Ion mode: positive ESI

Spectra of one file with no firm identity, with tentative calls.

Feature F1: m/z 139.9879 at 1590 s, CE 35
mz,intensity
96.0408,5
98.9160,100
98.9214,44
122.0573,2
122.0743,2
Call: Reads as inorganic or metal-containing ion. Confidence 0.65.

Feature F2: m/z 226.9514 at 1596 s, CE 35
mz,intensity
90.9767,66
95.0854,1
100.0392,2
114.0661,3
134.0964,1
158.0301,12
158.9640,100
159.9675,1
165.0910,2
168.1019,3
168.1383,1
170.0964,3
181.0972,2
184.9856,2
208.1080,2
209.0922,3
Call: Reads as inorganic or metal-containing ion. Confidence 0.80.

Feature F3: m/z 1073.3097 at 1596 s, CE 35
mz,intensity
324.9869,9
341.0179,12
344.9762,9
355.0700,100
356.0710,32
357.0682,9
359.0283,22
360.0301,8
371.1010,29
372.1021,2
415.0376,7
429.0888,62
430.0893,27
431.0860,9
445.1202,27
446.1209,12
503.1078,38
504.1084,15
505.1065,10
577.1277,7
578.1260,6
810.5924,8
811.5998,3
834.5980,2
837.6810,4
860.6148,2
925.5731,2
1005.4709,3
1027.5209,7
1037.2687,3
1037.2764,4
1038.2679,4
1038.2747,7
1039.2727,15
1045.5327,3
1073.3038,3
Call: Reads as siloxane background ion. Confidence 0.95.

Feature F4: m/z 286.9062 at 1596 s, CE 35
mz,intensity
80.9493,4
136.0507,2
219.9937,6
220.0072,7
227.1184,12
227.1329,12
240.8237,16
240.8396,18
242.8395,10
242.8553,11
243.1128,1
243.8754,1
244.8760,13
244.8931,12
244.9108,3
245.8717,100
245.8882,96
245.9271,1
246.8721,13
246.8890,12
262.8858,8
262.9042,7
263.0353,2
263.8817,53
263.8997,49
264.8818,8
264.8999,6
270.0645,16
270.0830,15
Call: Reads as inorganic or metal-containing ion. Confidence 0.65.

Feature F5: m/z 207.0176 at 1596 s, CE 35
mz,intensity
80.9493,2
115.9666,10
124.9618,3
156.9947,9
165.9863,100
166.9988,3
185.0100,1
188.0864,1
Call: Reads as inorganic or metal-containing ion. Confidence 0.65.

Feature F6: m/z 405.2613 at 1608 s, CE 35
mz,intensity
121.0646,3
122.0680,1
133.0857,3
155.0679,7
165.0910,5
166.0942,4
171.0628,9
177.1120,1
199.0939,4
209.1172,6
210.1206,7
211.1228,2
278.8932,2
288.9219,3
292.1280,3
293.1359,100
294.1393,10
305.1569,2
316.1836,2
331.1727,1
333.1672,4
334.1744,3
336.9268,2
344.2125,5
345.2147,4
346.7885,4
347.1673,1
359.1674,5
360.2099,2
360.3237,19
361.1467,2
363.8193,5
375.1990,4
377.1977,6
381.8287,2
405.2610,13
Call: [M+Na]+ of C22H38O5; a weak lead is Triton X-45(n=4), CC(C)(C)CC(C)(C)c1ccc(OCCOCCOCCOCCO)cc1 or something close to it. Confidence 0.52.
Assigned peaks: m/z 155.0679 C6H12NaO3+ | m/z 165.0910 C10H13O2+ | m/z 171.0628 C6H12NaO4+ | m/z 209.1172 C12H17O3+ (C10H21NaO2 lost) | m/z 293.1359 C14H22NaO5+ (C8H16 lost) | m/z 405.2610 precursor
Structure candidates for C22H38O5 [M+Na]+, most likely first: Triton X-45(n=4), CC(C)(C)CC(C)(C)c1ccc(OCCOCCOCCOCCO)cc1, p=0.43 | not listed, p=0.57

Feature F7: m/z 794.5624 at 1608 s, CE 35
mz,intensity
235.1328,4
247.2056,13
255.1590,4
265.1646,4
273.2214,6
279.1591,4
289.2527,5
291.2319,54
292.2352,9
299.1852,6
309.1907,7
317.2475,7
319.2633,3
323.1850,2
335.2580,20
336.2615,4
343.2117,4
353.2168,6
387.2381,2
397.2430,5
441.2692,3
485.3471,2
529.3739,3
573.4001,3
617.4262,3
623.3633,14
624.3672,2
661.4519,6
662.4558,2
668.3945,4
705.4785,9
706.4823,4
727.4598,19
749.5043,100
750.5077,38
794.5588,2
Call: Ion formula probably C41H80NO13+. Confidence 0.57.
Assigned peaks: m/z 247.2056 C17H27O+ | m/z 273.2214 C19H29O+ | m/z 279.1591 C16H23O4+ | m/z 289.2527 C20H33O+ | m/z 291.2319 C19H31O2+ | m/z 299.1852 C16H27O5+ | m/z 309.1907 C14H29O7+ | m/z 317.2475 C21H33O2+ | m/z 335.2580 C21H35O3+ | m/z 353.2168 C16H33O8+ | m/z 397.2430 C18H37O9+ | m/z 623.3633 C30H55O13+ (C11H25N lost) | m/z 661.4519 C35H65O11+ (C6H15NO2 lost) | m/z 705.4785 C37H69O12+ (C4H11NO lost) | m/z 749.5043 C39H73O13+ (C2H7N lost) | m/z 794.5588 precursor

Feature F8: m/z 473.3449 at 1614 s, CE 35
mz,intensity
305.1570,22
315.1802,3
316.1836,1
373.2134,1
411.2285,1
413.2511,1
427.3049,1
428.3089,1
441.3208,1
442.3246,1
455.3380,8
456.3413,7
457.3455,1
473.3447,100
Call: Likely formula C24H50O7 ([M+Na]+, ion C24H50NaO7+). Confidence 0.73.
Assigned peaks: m/z 305.1570 C12H26NaO7+ (C12H24 lost) | m/z 315.1802 C14H28NaO6+ (C10H22O lost) | m/z 427.3049 C22H44NaO6+ (C2H6O lost) | m/z 455.3380 C24H48NaO6+ (H2O lost) | m/z 473.3447 precursor
Structure candidates for C24H50O7 [M+Na]+, most likely first: Hexaethylene glycol monododecyl ether, CCCCCCCCCCCCOCCOCCOCCOCCOCCOCCO, p=0.37 | CC(C)CC(C)CC(CC(C)C)OCCOCCOCCOCCOCCOCCO, p=0.06 | CCCCCCCCCCC(C)OCCOCCOCCOCCOCCOCCO (in silico), p=0.03 | not listed, p=0.54

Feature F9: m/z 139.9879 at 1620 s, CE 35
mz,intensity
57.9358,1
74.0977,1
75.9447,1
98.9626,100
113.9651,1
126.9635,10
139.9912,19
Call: Reads as inorganic or metal-containing ion. Confidence 0.65.

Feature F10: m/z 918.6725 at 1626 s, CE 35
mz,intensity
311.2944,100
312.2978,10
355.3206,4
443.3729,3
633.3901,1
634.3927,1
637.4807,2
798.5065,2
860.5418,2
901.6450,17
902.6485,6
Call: [M+NH4]+ of C46H92O16; a weak lead is CCCCCCCCCCCCCCCCCC(=O)OCCOCCOCCOCCOCCOCCOCCOCCOCCOCCOCCOCCOCCOCCO or something close to it. Confidence 0.52.
Assigned peaks: m/z 311.2944 C20H39O2+ | m/z 901.6450 C46H93O16+ (NH3 lost)
Structure candidates for C46H92O16 [M+NH4]+, most likely first: CCCCCCCCCCCCCCCCCC(=O)OCCOCCOCCOCCOCCOCCOCCOCCOCCOCCOCCOCCOCCOCCO, p=0.52 | not listed, p=0.48

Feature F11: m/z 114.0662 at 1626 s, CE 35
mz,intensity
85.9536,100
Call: Ion formula probably C4H8N3O+. A better scan would help confirm this. Some main peaks are unassigned, so the spectrum may be mixed.

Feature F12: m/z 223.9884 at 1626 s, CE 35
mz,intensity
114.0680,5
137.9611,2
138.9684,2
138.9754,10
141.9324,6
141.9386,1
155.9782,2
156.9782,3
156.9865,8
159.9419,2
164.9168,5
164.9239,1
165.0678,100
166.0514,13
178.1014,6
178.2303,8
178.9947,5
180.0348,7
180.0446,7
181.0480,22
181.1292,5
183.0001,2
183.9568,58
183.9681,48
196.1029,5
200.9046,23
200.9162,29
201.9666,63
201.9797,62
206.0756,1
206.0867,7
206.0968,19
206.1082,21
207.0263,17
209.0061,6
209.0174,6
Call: Likely iron adduct ion: FeC7H8N2O3+. Confidence 0.67.

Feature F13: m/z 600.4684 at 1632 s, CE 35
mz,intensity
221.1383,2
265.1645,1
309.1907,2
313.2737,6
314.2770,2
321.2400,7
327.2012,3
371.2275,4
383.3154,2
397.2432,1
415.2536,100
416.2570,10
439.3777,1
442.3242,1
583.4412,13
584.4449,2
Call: [M+NH4]+ of C30H62O10; a weak lead is Polidocanol, CCCCCCCCCCCCOCCOCCOCCOCCOCCOCCOCCOCCOCCO or something close to it. Class: Organooxygen compounds. Confidence 0.62.
Assigned peaks: m/z 313.2737 C19H37O3+ | m/z 321.2400 C20H33O3+ | m/z 415.2536 C18H39O10+ (C12H27N lost) | m/z 583.4412 C30H63O10+ (NH3 lost)
Structure candidates for C30H62O10 [M+NH4]+, most likely first: Polidocanol, CCCCCCCCCCCCOCCOCCOCCOCCOCCOCCOCCOCCOCCO, p=0.30 | CCCCCCCCCCC(C)OCCOCCOCCOCCOCCOCCOCCOCCOCCO (in silico), p=0.06 | not listed, p=0.64

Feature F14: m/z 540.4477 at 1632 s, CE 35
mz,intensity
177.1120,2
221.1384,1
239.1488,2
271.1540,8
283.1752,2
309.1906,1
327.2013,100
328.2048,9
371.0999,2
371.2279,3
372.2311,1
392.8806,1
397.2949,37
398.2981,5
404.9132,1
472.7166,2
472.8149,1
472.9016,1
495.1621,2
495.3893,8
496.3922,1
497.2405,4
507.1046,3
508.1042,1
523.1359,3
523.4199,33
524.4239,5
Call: Likely formula C28H58O8 ([M+NH4]+, ion C28H62NO8+). Confidence 0.79.
Assigned peaks: m/z 271.1540 C14H23O5+ | m/z 327.2013 C14H31O8+ | m/z 495.3893 C26H55O8+ (C2H7N lost) | m/z 523.4199 C28H59O8+ (NH3 lost)
Structure candidates for C28H58O8 [M+NH4]+, most likely first: CCCCCCCCCCCCCCOCCOCCOCCOCCOCCOCCOCCO, p=0.10 | CCCCCCCCCCCCC(C)OCCOCCOCCOCCOCCOCCOCCO (in silico), p=0.04 | not listed, p=0.86

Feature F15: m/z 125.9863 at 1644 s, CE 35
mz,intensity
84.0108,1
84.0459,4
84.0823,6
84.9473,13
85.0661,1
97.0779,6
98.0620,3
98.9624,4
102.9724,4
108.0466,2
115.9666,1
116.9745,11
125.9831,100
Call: Likely calcium adduct ion: CaC3H4NO2+. A better scan would help confirm this. Confidence 0.87.

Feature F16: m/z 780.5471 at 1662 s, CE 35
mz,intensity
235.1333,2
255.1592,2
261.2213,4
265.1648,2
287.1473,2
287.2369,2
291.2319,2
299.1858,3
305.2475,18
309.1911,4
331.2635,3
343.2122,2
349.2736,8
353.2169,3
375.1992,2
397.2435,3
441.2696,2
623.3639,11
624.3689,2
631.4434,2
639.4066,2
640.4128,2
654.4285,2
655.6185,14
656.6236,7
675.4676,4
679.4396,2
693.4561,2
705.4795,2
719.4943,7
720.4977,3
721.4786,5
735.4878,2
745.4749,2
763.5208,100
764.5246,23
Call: Likely formula C40H74O13 ([M+NH4]+, ion C40H78NO13+). Confidence 0.85.
Assigned peaks: m/z 305.2475 C20H33O2+ | m/z 349.2736 C22H37O3+ | m/z 623.3639 C30H55O13+ (C10H23N lost) | m/z 719.4943 C38H71O12+ (C2H7NO lost) | m/z 721.4786 C37H69O13+ (C3H9N lost) | m/z 763.5208 C40H75O13+ (NH3 lost)
Structure candidates for C40H74O13 [M+NH4]+, most likely first: CCCCCCCCCCc1ccc(OCCOCCOCCOCCOCCOCCOCCOCCOCCOCCOCCOCCO)cc1 (in silico), p=0.14 | CCCCCCCCCc1cc(C)ccc1OCCOCCOCCOCCOCCOCCOCCOCCOCCOCCOCCOCCO, p=0.04 | not listed, p=0.82
